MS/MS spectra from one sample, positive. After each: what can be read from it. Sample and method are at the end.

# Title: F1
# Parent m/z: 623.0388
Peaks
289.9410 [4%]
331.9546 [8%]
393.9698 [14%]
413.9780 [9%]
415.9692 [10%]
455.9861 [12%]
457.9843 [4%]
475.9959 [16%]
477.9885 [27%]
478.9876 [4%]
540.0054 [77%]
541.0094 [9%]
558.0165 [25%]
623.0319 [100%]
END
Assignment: Reads as inorganic or metal-containing ion. A better scan would help confirm this. (p = 0.77). RT 1.7 min.

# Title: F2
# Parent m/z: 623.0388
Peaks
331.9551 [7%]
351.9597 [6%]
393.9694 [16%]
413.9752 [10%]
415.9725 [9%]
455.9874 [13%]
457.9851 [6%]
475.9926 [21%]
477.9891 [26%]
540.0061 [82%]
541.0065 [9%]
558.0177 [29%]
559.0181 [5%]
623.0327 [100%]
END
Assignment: Reads as inorganic or metal-containing ion. A better scan would help confirm this. (p = 0.77). RT 2.2 min.

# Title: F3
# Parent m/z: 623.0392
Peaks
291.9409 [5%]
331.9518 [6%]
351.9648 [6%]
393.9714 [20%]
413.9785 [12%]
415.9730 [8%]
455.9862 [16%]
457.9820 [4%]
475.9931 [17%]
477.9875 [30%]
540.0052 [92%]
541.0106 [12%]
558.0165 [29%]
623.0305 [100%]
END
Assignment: Reads as inorganic or metal-containing ion. A better scan would help confirm this. (p = 0.76). RT 2.7 min.

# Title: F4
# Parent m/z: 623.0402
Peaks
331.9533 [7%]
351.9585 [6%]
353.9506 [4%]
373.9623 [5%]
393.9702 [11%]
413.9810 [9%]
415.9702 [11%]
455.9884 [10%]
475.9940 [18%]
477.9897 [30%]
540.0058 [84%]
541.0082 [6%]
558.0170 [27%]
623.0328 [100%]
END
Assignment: Reads as inorganic or metal-containing ion. A better scan would help confirm this. (p = 0.75). RT 3.3 min.

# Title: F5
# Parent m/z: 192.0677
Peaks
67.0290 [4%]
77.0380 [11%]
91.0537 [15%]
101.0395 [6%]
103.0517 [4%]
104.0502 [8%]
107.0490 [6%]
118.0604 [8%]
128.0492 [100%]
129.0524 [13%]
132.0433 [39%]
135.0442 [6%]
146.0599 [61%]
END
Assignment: Reads as calcium adduct ion (CaC7H12N4+). (p = 0.59). RT 3.3 min.

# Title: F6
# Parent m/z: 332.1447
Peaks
189.0458 [14%] C10H6FN2O+
191.0616 [12%] C10H8FN2O+
203.0617 [36%] C11H8FN2O+
204.0690 [40%]
205.0766 [33%]
217.0778 [8%] C12H10FN2O+
231.0563 [62%] C12H8FN2O2+
231.0930 [17%]
232.0596 [9%]
245.1084 [100%]
246.1117 [15%]
288.1502 [33%] C16H19FN3O+ loss of CO2
314.1299 [38%] C17H17FN3O2+ loss of H2O
332.1405 [26%] C17H19FN3O3+ (precursor)
END
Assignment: Likely formula C17H18FN3O3 ([M+H]+, ion C17H19FN3O3+). (p = 0.80). RT 3.4 min.

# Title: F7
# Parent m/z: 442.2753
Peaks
72.0808 [11%] C4H10N+
107.0487 [16%] C7H7O+
149.0587 [5%] C9H9O2+
205.1339 [13%] C12H17N2O+
206.1171 [100%] C12H16NO2+
207.1213 [13%]
220.1329 [6%] C13H18NO2+
223.1414 [3%]
276.2068 [5%] C16H26N3O+
277.1925 [11%]
278.1935 [4%]
294.2155 [9%] C16H28N3O2+
425.2416 [3%]
442.2699 [12%] C25H36N3O4+ (precursor)
END
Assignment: Likely formula C25H35N3O4 ([M+H]+, ion C25H36N3O4+). Class: Phenols. (p = 0.87). RT 3.5 min.
Possible structures for C25H35N3O4 [M+H]+ (probability): NCCCCN(CCCNC(=O)CCc1ccc(O)cc1)C(=O)CCc1ccc(O)cc1 (in silico), p=0.11; O=C(CCc1ccc(O)cc1)NCCCCNCCCNC(=O)CCc1ccc(O)cc1 (in silico), p=0.05; something else, p=0.84

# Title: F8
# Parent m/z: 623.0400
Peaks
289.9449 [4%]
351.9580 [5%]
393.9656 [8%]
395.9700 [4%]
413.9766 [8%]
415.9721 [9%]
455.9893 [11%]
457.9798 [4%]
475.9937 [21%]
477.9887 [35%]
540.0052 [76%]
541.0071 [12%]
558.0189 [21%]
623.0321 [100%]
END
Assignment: Reads as inorganic or metal-containing ion. A better scan would help confirm this. (p = 0.76). RT 3.8 min.

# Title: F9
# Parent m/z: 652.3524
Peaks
89.0580 [17%] C4H9O2+
133.0867 [37%] C6H13O3+
155.0708 [11%] C8H11O3+
177.1147 [20%]
187.0968 [18%] C9H15O4+
199.0972 [12%] C10H15O4+
261.1272 [14%] C19H17O+
287.1583 [11%]
331.1763 [13%]
375.1956 [17%] C18H31O8+
437.2198 [12%]
481.0398 [10%]
606.3976 [11%]
652.3471 [100%] C30H54NO14+ (precursor)
END
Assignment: Best ion formula, uncertain: C30H54NO14+. This spectrum alone may not be enough to confirm it. (p = 0.61). RT 4.0 min.

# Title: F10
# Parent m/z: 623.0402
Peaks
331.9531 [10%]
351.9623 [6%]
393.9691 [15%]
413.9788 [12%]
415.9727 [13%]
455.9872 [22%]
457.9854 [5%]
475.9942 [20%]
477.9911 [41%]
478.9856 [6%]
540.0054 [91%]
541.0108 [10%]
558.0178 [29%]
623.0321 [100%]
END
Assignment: Reads as inorganic or metal-containing ion. A better scan would help confirm this. (p = 0.77). RT 4.3 min.

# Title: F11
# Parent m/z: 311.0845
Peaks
65.0387 [6%] C5H5+
92.0493 [51%] C6H6N+
108.0440 [83%] C6H6NO+
109.0477 [6%]
127.0507 [6%] C5H7N2O2+
141.0529 [14%] C7H9O3+
154.0614 [12%] C6H8N3O2+
155.0683 [6%] C8H11O3+
156.0109 [23%] C6H6NO2S+
156.0762 [100%] C6H10N3O2+
173.0582 [15%]
218.0230 [7%] C6H8N3O4S+ loss of C6H7N
230.0804 [6%]
245.1028 [9%] C12H13N4O2+ loss of H2O2S
END
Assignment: Tentatively Sulfadimethoxine, COc1cc(NS(=O)(=O)c2ccc(N)cc2)nc(OC)n1 (C12H14N4O4S, [M+H]+). A better scan would help confirm this. (p = 0.58). RT 4.4 min.
Possible structures for C12H14N4O4S [M+H]+ (probability): Sulfadimethoxine, COc1cc(NS(=O)(=O)c2ccc(N)cc2)nc(OC)n1, p=0.58; sulphamoprine, COc1cc(OC)nc(NS(=O)(=O)c2ccc(N)cc2)n1, p=0.07; Sulfadoxine, COc1ncnc(NS(=O)(=O)c2ccc(N)cc2)c1OC, p=0.04; something else, p=0.31

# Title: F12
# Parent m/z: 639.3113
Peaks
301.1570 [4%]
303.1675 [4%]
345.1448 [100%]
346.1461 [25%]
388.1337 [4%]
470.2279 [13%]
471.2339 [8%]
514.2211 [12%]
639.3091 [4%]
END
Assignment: Likely formula C33H42N4O9 ([M+H]+, ion C33H43N4O9+). (p = 0.77). RT 4.4 min.

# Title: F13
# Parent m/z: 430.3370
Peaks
100.0758 [10%] C5H10NO+
119.0847 [3%] C9H11+
128.0708 [42%] C6H10NO2+
129.0787 [5%]
130.0836 [4%]
131.0868 [3%]
156.1020 [4%] C8H14NO2+
161.1324 [11%] C12H17+
180.1001 [4%] C10H14NO2+
254.0692 [4%]
430.3308 [100%] C27H44NO3+ (precursor)
END
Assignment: Likely formula C27H43NO3 ([M+H]+, ion C27H44NO3+). A better scan would help confirm this. (p = 0.79). RT 4.5 min.

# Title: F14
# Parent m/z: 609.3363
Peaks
73.0278 [8%] C3H5O2+
80.0551 [12%]
89.0595 [36%]
102.0670 [12%]
124.0757 [20%] C7H10NO+
133.0854 [22%]
166.0900 [10%]
180.1018 [100%] C10H14NO2+
181.1031 [12%]
182.0803 [12%] C9H12NO3+
287.1378 [12%] C16H19N2O3+
303.1693 [45%]
304.1770 [7%]
484.2555 [17%] C30H34N3O3+
END
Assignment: Likely formula C33H44N4O7 ([M+H]+, ion C33H45N4O7+). (p = 0.78). RT 4.8 min.
Possible structures for C33H44N4O7 [M+H]+ (probability): CCC1=C(C)C(Cc2[nH]c(Cc3[nH]c(CC4NC(=O)C(C)=C4CCO)c(C)c3CCC(=O)O)c(CCC(=O)O)c2C)NC1=O, p=0.30; CC=C1C(=O)NC(Cc2[nH]c(Cc3[nH]c(=CC4NC(=O)C(C)C4CC)c(=CO)c3CCC(=O)O)c(CCC(=O)O)c2C)C1C, p=0.04; CCC1C(=O)NC(Cc2[nH]c(Cc3[nH]c(C=C4NC(=O)C(C)C4CC)c(C)c3CCC(=O)O)c(CCC(=O)O)c2C)C1=CO, p=0.04; something else, p=0.62

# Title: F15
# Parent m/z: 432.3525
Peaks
112.0735 [34%] C6H10NO+
161.1327 [7%] C12H17+
242.1249 [5%]
273.2231 [6%] C19H29O+
274.2188 [6%]
313.2166 [4%]
414.3351 [100%] C27H44NO2+ loss of H2O
415.3361 [32%]
416.3396 [9%]
END
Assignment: [M+H]+ of C27H45NO3; a weak lead is CC1CNC2C(C)C3C(CC4C5CCC6CC(O)CCC6(C)C5CCC43C)OC2(O)C1 or something close to it. (p = 0.51). RT 4.8 min.
Possible structures for C27H45NO3 [M+H]+ (probability): CC1CNC2C(C)C3C(CC4C5CCC6CC(O)CCC6(C)C5CCC43C)OC2(O)C1, p=0.35; CC1CNC2(CC1O)OC1CC3C4CCC5CC(O)CCC5(C)C4CCC3(C)C1C2C, p=0.06; Peimine, CC1CCC2N(C1)CC1C3CC4C(CC(O)C5CC(O)CCC54C)C3CCC1C2(C)O, p=0.03; something else, p=0.56

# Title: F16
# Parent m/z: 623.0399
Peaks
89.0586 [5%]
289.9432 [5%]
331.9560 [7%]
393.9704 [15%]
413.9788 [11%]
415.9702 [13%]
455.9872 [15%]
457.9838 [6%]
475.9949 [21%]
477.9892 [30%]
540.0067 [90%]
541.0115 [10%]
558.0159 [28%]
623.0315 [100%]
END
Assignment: Reads as inorganic or metal-containing ion. A better scan would help confirm this. (p = 0.76). RT 4.8 min.

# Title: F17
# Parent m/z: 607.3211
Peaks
148.0736 [35%]
166.0865 [100%] C9H12NO2+
167.0908 [10%]
180.1015 [24%] C10H14NO2+
231.1470 [9%] C14H19N2O+
273.1603 [10%]
274.1649 [9%] C13H24NO5+
291.1712 [22%]
292.1737 [10%]
301.1579 [6%] C22H21O+
303.1682 [22%]
305.1502 [9%]
361.1743 [8%]
482.2336 [8%] C31H32NO4+
END
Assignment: Likely formula C33H42N4O7 ([M+H]+, ion C33H43N4O7+). (p = 0.71). RT 5.1 min.

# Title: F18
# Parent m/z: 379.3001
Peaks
147.0809 [53%] C10H11O+
151.0747 [36%] C9H11O2+
157.1005 [36%] C12H13+
161.0961 [42%] C11H13O+
163.0762 [51%] C10H11O2+
175.0739 [32%] C11H11O2+
175.1086 [30%] C7H15N2O3+
189.0931 [31%]
227.1779 [32%]
245.1890 [43%] C17H25O+
273.1823 [32%]
344.2602 [100%] C22H34NO2+ loss of H2O + NH3
345.2624 [30%]
361.2840 [36%] C22H37N2O2+ loss of H2O
END
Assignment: Best ion formula, uncertain: C22H39N2O3+. (p = 0.54). RT 5.1 min.

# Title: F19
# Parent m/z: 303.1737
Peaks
124.0747 [16%] C7H10NO+
148.0756 [10%] C9H10NO+
213.1040 [19%]
214.1094 [11%]
215.1172 [46%] C13H15N2O+ loss of C4H8O2
215.1539 [13%] C14H19N2+ loss of C3H4O3
226.1213 [14%] C15H16NO+ loss of C2H7NO2
227.1206 [17%]
228.1253 [18%]
229.1341 [22%] C14H17N2O+ loss of C3H6O2
230.1405 [19%]
243.1492 [100%] C15H19N2O+ loss of C2H4O2
244.1526 [18%]
303.1721 [12%] C17H23N2O3+ (precursor)
END
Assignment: [M+H]+ of C17H22N2O3; a weak lead is CCC1=C(C)C(=O)NC1=Cc1[nH]c(C)c(CCC(=O)O)c1C or something close to it. A better scan would help confirm this. (p = 0.51). RT 5.1 min.
Possible structures for C17H22N2O3 [M+H]+ (probability): CCC1=C(C)C(=O)NC1=Cc1[nH]c(C)c(CCC(=O)O)c1C, p=0.18; CCC1=C(CC)C(=Cc2[nH]cc(CCC(=O)O)c2C)NC1=O, p=0.04; CCC1=C(C)C(=O)NC1=Cc1cc(C)c(CCCC(=O)O)[nH]1, p=0.03; something else, p=0.75

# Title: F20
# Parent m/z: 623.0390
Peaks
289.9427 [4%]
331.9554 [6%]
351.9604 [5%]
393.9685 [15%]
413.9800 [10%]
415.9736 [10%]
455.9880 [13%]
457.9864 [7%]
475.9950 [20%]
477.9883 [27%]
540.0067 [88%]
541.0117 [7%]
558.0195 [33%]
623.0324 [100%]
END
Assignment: Reads as inorganic or metal-containing ion. A better scan would help confirm this. (p = 0.78). RT 5.4 min.

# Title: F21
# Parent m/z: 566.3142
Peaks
279.1230 [3%] C15H19O5+
440.8298 [3%]
548.2979 [13%] C31H43NNaO6+ loss of H2O
549.3060 [5%]
566.3081 [100%] C31H45NNaO7+ (precursor)
END
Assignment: Likely formula C31H45NO7 ([M+Na]+, ion C31H45NNaO7+). A better scan would help confirm this. (p = 0.76). RT 5.7 min.
Possible structures for C31H45NO7 [M+Na]+ (probability): CC(CCC(=O)Nc1ccc(O)c(C(=O)O)c1)C1CCC2C3C(O)CC4CC(O)CCC4(C)C3CC(O)C12C (in silico), p=0.12; something else, p=0.88

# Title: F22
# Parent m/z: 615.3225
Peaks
146.0575 [5%]
180.1017 [7%] C10H14NO2+
190.0859 [3%]
202.0843 [42%]
203.0896 [3%]
281.1625 [5%]
303.1682 [5%]
313.1521 [100%]
314.1549 [19%]
325.1525 [46%]
326.1548 [8%]
367.1610 [3%]
490.2292 [12%]
615.3142 [29%] C33H44N4NaO6+ (precursor)
END
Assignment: Tentatively Urobilinogen, CCC1=C(C)C(Cc2[nH]c(Cc3[nH]c(CC4NC(=O)C(C)=C4CC)c(C)c3CCC(=O)O)c(CCC(=O)O)c2C)NC1=O (C33H44N4O6, [M+Na]+). A better scan would help confirm this. (p = 0.66). RT 5.7 min.
Possible structures for C33H44N4O6 [M+Na]+ (probability): Urobilinogen, CCC1=C(C)C(Cc2[nH]c(Cc3[nH]c(CC4NC(=O)C(C)=C4CC)c(C)c3CCC(=O)O)c(CCC(=O)O)c2C)NC1=O, p=0.66; CCC1=C(C)C(Cc2[nH]c(Cc3[nH]c(CC4NC(=O)C(CC)=C4C)c(C)c3CCC(=O)O)c(CCC(=O)O)c2C)NC1=O, p=0.06; something else, p=0.28

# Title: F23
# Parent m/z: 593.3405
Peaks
124.0753 [8%] C7H10NO+
164.0701 [2%]
180.1019 [100%] C10H14NO2+
181.1051 [12%]
303.1705 [59%]
304.1734 [11%]
305.1751 [2%]
343.1654 [13%]
344.1721 [8%] C22H22N3O+
345.1764 [2%]
468.2496 [9%]
469.2527 [3%]
END
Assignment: Likely formula C33H44N4O6 ([M+H]+, ion C33H45N4O6+). A better scan would help confirm this. (p = 0.74). RT 5.7 min.
Possible structures for C33H44N4O6 [M+H]+ (probability): Urobilinogen, CCC1=C(C)C(Cc2[nH]c(Cc3[nH]c(CC4NC(=O)C(C)=C4CC)c(C)c3CCC(=O)O)c(CCC(=O)O)c2C)NC1=O, p=0.45; CCC1=C(C)C(Cc2[nH]c(Cc3[nH]c(CC4NC(=O)C(CC)=C4C)c(C)c3CCC(=O)O)c(CCC(=O)O)c2C)NC1=O, p=0.04; something else, p=0.51

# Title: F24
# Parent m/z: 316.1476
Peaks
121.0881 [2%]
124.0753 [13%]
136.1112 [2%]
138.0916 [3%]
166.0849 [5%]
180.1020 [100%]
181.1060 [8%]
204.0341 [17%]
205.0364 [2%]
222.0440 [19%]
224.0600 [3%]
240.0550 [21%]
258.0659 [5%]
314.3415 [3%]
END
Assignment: Reads as calcium adduct ion (CaC13H26NO5+). (p = 0.51). RT 5.7 min.

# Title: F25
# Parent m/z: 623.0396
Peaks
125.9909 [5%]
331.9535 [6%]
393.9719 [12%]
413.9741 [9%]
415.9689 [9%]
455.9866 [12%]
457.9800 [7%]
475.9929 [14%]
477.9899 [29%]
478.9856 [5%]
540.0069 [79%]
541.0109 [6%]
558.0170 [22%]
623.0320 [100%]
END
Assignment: Reads as inorganic or metal-containing ion. A better scan would help confirm this. (p = 0.77). RT 5.9 min.

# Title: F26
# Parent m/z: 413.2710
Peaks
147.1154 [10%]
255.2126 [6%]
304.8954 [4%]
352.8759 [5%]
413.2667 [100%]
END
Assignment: Ion formula C24H38NaO4+; adduct and structure open. Another ion of the same compound would help confirm this. RT 6.0 min.

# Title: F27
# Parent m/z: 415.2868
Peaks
95.0853 [5%] C7H11+
109.1019 [6%] C8H13+
119.0863 [4%] C9H11+
133.0990 [7%]
147.1175 [8%] C11H15+
161.1324 [4%] C12H17+
175.1487 [10%] C13H19+
247.1628 [5%] C14H24NaO2+
261.1858 [4%] C17H25O2+
357.2776 [17%]
395.2261 [5%]
396.2310 [5%]
413.2389 [11%]
415.2816 [100%] C24H40NaO4+ (precursor)
END
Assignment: [M+Na]+ of C24H40O4; probably ChenoDeoxyCholic acid, CC(CCC(=O)O)C1CCC2C3C(O)CC4CC(O)CCC4(C)C3CCC12C or a near isomer. Class: Steroids and steroid derivatives. A better scan would help confirm this. (p = 0.83). RT 6.3 min.
Possible structures for C24H40O4 [M+Na]+ (probability): Deoxycholic acid, CC(CCC(=O)O)C1CCC2C3CCC4CC(O)CCC4(C)C3CC(O)C12C, p=0.30; ChenoDeoxyCholic acid, CC(CCC(=O)O)C1CCC2C3C(O)CC4CC(O)CCC4(C)C3CCC12C, p=0.05; CC(CCC(=O)O)C1CCC2C3CCC4CC(O)CCC4(C)C3C(O)CC12C, p=0.04; something else, p=0.61

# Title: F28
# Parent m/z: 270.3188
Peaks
57.0720 [4%]
84.9616 [7%]
85.1014 [11%] C6H13+
102.1263 [5%] C6H16N+
114.9193 [5%]
132.9296 [7%]
160.9229 [4%]
184.2066 [11%] C12H26N+ loss of C6H14
185.2115 [7%]
186.2209 [100%] C12H28N+ loss of C6H12
187.2259 [13%]
188.2271 [7%]
END
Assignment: Best ion formula, uncertain: C18H40N+. A better scan would help confirm this. (p = 0.81). RT 6.4 min.

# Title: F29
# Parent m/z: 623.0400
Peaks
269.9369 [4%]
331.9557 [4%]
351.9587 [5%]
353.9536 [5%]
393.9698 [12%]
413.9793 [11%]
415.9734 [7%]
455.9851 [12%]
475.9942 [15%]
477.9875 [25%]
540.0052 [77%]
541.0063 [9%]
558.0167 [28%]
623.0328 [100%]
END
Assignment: Reads as inorganic or metal-containing ion. A better scan would help confirm this. (p = 0.76). RT 6.4 min.

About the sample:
Sample origin: Homo sapiens
MS platform: maXis
Preparation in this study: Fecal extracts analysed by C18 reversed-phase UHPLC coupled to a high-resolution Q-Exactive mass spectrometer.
Material: feces
Clinical group: Crohn's disease
Project: IBD Severity Part 2 Human Samples
Accession: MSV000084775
